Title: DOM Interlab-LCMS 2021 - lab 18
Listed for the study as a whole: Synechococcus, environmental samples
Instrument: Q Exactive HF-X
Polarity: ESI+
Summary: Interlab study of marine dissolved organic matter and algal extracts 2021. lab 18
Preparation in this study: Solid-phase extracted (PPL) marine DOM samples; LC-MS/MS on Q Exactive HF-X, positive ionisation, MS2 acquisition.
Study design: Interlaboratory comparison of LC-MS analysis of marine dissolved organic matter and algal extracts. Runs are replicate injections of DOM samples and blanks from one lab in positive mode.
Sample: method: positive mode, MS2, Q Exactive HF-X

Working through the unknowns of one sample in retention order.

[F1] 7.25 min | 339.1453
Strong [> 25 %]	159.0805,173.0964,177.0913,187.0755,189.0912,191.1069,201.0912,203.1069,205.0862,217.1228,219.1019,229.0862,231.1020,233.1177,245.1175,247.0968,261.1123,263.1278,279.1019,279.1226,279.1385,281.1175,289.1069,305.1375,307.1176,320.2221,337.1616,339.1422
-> C17H23O7+; most likely C17H22O7 as [M+H]+. No structure assigned.
Peak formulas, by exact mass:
- m/z 159.0805 C11H11O+
- m/z 173.0964 C12H13O+
- m/z 177.0913 C11H13O2+
- m/z 187.0755 C12H11O2+
- m/z 189.0912 C12H13O2+
- m/z 191.1069 C12H15O2+
- m/z 201.0912 C13H13O2+
- m/z 203.1069 C13H15O2+
- m/z 205.0862 C12H13O3+
- m/z 217.1228 C14H17O2+
- m/z 219.1019 C13H15O3+
- m/z 229.0862 C14H13O3+
- m/z 231.1020 C14H15O3+
- m/z 233.1177 C14H17O3+
- m/z 245.1175 C15H17O3+ (C2H6O4 lost)
- m/z 247.0968 C14H15O4+ (C3H8O3 lost)
- m/z 261.1123 C15H17O4+ (C2H6O3 lost)
- m/z 263.1278 C15H19O4+ (C2H4O3 lost)
- m/z 279.1226 C15H19O5+ (C2H4O2 lost)
- m/z 289.1069 C16H17O5+ (CH6O2 lost)
- m/z 307.1176 C16H19O6+ (CH4O lost)
- m/z 339.1422 precursor
Chance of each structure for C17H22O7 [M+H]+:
- 15-Acetyldeoxynivalenol, CC(=O)OCC12C(C=C(C)C(=O)C1O)OC1C(O)CC2(C)C12CO2, p=0.13
- CC(=O)OC1C(=O)C(C)=CCC12C1C(C)COC(=O)C1OC2(C)O, p=0.09
- something else, p=0.78

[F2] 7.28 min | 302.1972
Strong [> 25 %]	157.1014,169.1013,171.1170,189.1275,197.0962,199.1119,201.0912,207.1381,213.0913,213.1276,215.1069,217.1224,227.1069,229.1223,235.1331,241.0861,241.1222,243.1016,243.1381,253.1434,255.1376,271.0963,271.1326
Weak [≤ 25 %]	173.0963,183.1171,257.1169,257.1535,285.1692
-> C15H28NO5+; most likely C15H24O5 as [M+NH4]+. No structure assigned.

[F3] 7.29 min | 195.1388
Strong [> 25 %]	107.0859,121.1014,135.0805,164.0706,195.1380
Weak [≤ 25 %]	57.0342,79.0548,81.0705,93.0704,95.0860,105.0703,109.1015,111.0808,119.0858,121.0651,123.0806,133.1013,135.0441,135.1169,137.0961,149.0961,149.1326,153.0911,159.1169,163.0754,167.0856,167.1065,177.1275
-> Ion formula C12H19O2+; adduct and structure open.
Peak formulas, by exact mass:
- m/z 57.0342 C3H5O+
- m/z 79.0548 C6H7+
- m/z 81.0705 C6H9+
- m/z 93.0704 C7H9+
- m/z 95.0860 C7H11+
- m/z 105.0703 C8H9+ (C4H10O2 lost)
- m/z 107.0859 C8H11+ (C4H8O2 lost)
- m/z 109.1015 C8H13+ (C4H6O2 lost)
- m/z 111.0808 C7H11O+ (C5H8O lost)
- m/z 119.0858 C9H11+ (C3H8O2 lost)
- m/z 121.0651 C8H9O+ (C4H10O lost)
- m/z 121.1014 C9H13+ (C3H6O2 lost)
- m/z 123.0806 C8H11O+ (C4H8O lost)
- m/z 133.1013 C10H13+ (C2H6O2 lost)
- m/z 135.0805 C9H11O+ (C3H8O lost)
- m/z 135.1169 C10H15+ (C2H4O2 lost)
- m/z 137.0961 C9H13O+ (C3H6O lost)
- m/z 149.0961 C10H13O+ (C2H6O lost)
- m/z 149.1326 C11H17+ (CH2O2 lost)
- m/z 153.0911 C9H13O2+ (C3H6 lost)
- m/z 159.1169 C12H15+ (2 H2O lost)
- m/z 167.1065 C10H15O2+ (C2H4 lost)
- m/z 177.1275 C12H17O+ (H2O lost)
- m/z 195.1380 precursor
